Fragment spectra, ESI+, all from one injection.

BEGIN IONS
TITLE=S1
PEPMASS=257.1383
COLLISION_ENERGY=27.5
137.0598 100 C8H9O2+
133.0650 50 C9H9O+
105.0704 30 C8H9+
165.0913 25 C10H13O2+ loss of C3H8O3
183.1017 8 C10H15O3+ loss of C3H6O2
57.0344 6 C3H5O+
163.0753 4
122.0365 3
175.0757 3
79.0550 3
221.1171 3
107.0497 3
75.0448 3
181.0859 2
END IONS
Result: Tentatively 2-[4-(3-Hydroxypropyl)-2-methoxyphenoxy]-1,3-propanediol, COc1cc(CCCO)ccc1OC(CO)CO (C13H20O5, [M+H]+).
Structure candidates for C13H20O5 [M+H]+, most likely first: 2-[4-(3-Hydroxypropyl)-2-methoxyphenoxy]-1,3-propanediol, COc1cc(CCCO)ccc1OC(CO)CO, p=65% | none of these, p=35%

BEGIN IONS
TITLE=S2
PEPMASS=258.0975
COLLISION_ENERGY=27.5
82.0659 100 C5H8N+
258.0977 46 precursor
96.0450 12 C5H6NO+
85.0291 8 C4H5O2+
98.9760 5
69.0344 4 C4H5O+
174.9918 4
97.0289 4 C5H5O2+
56.9657 4
193.0026 4
86.0972 3
119.0191 3
73.0293 3
112.0509 2
61.0293 2
57.0343 2
101.0086 2
109.0286 2
116.9864 2
235.0104 2
253.0236 2
END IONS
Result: C11H16NO6+; most likely C11H15NO6 as [M+H]+. No structure assigned.
Structure candidates for C11H15NO6 [M+H]+, most likely first: O=C(O)C1=CC=CN(C2OC(CO)C(O)C2O)C1, p=10% | 3,4,5-trihydroxy-6-(2H-pyridin-1-yl)oxane-2-carboxylic acid, O=C(O)C1OC(N2C=CC=CC2)C(O)C(O)C1O, p=10% | none of these, p=80%

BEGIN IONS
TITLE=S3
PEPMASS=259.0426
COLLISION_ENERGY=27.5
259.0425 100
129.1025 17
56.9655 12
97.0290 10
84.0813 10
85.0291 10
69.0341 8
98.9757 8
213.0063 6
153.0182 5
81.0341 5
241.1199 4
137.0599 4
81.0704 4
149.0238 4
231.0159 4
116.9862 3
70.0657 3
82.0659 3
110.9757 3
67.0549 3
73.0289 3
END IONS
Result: Small ions: 97.0290 C5H5O2+, 85.0291 C4H5O2+, 81.0341 C5H5O+, 73.0289 C3H5O2+, 69.0341 C4H5O+. No formula scored well. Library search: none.

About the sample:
Organism listed for the study: Camellia sinensis
MS platform: Q Exactive
Project: Reference metabolome of Camellia sinensis, several tissues, redundant spectra removed
